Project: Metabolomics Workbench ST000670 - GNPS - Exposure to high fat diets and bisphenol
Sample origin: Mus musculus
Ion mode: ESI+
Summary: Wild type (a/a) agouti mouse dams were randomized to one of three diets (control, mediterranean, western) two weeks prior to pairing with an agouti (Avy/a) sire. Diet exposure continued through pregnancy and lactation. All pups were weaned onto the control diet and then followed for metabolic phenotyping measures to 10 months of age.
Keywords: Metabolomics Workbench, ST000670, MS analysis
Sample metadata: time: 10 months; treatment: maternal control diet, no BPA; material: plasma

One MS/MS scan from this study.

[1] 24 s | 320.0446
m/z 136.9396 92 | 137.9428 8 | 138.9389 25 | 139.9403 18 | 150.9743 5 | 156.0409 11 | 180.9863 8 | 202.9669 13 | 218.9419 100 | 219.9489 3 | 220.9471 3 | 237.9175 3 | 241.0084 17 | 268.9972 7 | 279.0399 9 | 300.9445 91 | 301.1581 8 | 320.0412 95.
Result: Reads as inorganic or metal-containing ion. Estimated probability 0.65.
